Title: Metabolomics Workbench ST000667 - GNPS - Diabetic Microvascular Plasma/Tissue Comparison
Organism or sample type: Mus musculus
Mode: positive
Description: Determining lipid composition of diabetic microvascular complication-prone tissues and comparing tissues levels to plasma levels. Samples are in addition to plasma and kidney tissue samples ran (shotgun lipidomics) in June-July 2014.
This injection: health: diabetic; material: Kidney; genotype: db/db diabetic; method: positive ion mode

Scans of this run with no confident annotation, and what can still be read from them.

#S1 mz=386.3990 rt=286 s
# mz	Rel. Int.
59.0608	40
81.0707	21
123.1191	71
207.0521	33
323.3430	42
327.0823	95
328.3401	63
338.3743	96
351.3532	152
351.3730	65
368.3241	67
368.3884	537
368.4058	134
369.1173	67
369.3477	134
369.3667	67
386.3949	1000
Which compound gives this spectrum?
Precursor loses H2O to 368.3884. Fragments with one fitting formula: 59.0608 C2H7N2+. Ranked ion formulas (unconfirmed): C24H52NO2+ 0.45.

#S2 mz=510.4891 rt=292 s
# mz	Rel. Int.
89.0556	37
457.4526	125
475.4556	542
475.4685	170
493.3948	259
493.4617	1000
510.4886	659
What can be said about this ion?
Precursor loses NH3 to 493.4617, H2O + NH3 to 475.4556.

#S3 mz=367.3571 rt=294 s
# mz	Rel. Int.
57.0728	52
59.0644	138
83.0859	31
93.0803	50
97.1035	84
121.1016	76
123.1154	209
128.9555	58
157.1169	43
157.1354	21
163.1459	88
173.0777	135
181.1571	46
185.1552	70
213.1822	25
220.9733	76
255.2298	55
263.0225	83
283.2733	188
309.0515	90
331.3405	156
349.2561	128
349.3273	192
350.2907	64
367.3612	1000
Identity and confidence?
Fragments with one fitting formula: 121.1016 C9H13+, 83.0859 C6H11+.

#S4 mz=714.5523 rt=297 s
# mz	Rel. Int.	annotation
184.0729	22
252.2653	52
264.2678	448	C18H34N+
282.2824	98
490.5004	25
502.4979	105	C34H64NO+
519.4948	30
520.5075	1000	C34H66NO2+
714.5520	664	C40H76NO9+ (precursor)
What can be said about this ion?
Likely CCCCCCCCCCCCCC=CC(O)C(COC1OC(C(=O)O)C(O)C(O)C1O)NC(=O)CCCCCCCCCCCCCCC or a close isomer (C40H75NO9, [M+H]+). Class: Sphingolipids.
Possible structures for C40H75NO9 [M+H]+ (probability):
- CCCCCCCCCCCCCC=CC(O)C(COC1OC(C(=O)O)C(O)C(O)C1O)NC(=O)CCCCCCCCCCCCCCC 79%
- something else 21%

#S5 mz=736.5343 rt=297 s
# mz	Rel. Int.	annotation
66.8985	34
184.0689	227
317.1653	74
318.3427	75
547.4738	580
560.5007	1000	C34H67NNaO3+
560.5288	346
Identity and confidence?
Likely CCCCCCCCCCCCCC=CC(O)C(COC1OC(C(=O)O)C(O)C(O)C1O)NC(=O)CCCCCCCCCCCCCCC or a close isomer (C40H75NO9, [M+Na]+). Class: Sphingolipids. Another ion of the same compound would help confirm this.

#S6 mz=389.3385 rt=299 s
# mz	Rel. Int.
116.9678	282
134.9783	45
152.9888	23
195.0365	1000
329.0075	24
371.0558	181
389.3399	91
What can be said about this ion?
Ion formula C24H46NaO2+; adduct and structure open. Another ion of the same compound would help confirm this. Some main peaks are unassigned, so the spectrum may be mixed.

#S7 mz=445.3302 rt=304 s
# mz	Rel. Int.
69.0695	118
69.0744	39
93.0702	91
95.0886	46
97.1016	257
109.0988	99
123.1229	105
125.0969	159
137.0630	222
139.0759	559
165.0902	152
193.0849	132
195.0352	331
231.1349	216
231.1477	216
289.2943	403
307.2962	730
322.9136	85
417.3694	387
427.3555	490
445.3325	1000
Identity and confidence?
Fragments with one fitting formula: 125.0969 C8H13O+, 97.1016 C7H13+, 93.0702 C7H9+, 69.0695 C5H9+.

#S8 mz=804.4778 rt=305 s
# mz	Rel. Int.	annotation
120.9636	12
124.9983	10
184.0710	87
184.0863	11
185.0749	17
186.0752	24
207.9991	85	C3H8NNaO6P+
597.4844	47
597.5190	22
610.4729	47
619.4696	119
638.4561	6
663.5038	86
717.4481	19
724.5833	34
786.4747	32
786.5273	7
786.5809	53
801.9055	11
804.4807	1000	C42H72NNaO10P+ (precursor)
Identity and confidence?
Tentatively the lipid PS 36:5 (C42H72NO10P, [M+Na]+).

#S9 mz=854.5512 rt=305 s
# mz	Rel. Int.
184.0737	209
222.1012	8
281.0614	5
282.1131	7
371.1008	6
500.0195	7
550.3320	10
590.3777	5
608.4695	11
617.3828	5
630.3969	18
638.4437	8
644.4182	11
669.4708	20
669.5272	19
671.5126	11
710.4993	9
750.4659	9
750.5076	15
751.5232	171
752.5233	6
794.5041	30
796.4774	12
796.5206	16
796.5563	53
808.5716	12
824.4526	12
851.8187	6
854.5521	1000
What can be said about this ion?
Best ion formula, uncertain: C46H81NO11P+.

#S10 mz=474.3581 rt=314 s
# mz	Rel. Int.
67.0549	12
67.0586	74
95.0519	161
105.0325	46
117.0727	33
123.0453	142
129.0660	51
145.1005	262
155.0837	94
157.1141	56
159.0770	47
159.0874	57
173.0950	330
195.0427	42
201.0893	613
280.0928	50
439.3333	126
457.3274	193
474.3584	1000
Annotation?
Best ion formula, uncertain: C29H48NO4+. This scan alone may not settle the call.

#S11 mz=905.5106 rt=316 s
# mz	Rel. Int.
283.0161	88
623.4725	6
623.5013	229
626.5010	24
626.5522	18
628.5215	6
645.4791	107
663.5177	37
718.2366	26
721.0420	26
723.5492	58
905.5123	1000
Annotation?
C47H79NaO13P+; most likely C47H79O13P as [M+Na]+. No structure assigned.

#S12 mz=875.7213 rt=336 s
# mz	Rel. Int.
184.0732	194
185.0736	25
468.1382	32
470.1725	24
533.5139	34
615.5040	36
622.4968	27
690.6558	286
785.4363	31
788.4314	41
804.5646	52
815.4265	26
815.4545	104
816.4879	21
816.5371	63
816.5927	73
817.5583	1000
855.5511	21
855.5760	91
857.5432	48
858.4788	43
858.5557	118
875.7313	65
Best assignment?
Best ion formula, uncertain: C49H100N2O8P+.

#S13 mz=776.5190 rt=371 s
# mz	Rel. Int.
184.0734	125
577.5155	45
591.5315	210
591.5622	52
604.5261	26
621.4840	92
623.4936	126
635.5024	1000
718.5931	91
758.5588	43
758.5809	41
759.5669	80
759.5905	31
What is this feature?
Ion formula C44H75NO8P+; adduct and structure open.

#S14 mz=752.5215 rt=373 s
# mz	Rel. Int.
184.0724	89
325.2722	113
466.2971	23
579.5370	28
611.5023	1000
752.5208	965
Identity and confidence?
Ion formula C42H75NO8P+; adduct and structure open.

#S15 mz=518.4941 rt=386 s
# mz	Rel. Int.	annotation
250.2561	98
262.2525	1000	C18H32N+
264.2748	33
280.2646	222	C18H34NO+
500.4945	63
518.4908	797	C34H64NO2+ (precursor)
What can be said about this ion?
Tentatively the lipid Cer 34:2;O2 (C34H65NO3, [M+H-H2O]+).

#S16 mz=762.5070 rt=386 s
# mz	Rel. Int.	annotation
120.9628	9
164.0067	27
184.0749	25	C12H10NO+
282.2812	11	C18H36NO+
387.2763	8
415.2181	11
463.2165	6
564.5297	10
577.5115	24
577.5308	10	C39H70NaO+
582.5364	16
582.5577	9
599.4996	23
599.5198	11
600.5466	41
600.5801	9
621.4789	197
625.5237	8
639.4949	16
649.5187	16
719.4595	133	C39H69NaO8P+ loss of C2H5N
741.5228	5
760.0457	7
762.5003	1000	C41H74NNaO8P+ (precursor)
What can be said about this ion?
Probably PE 36:4, C41H74NO8P, as [M+Na]+. Another ion of the same compound would help confirm this.
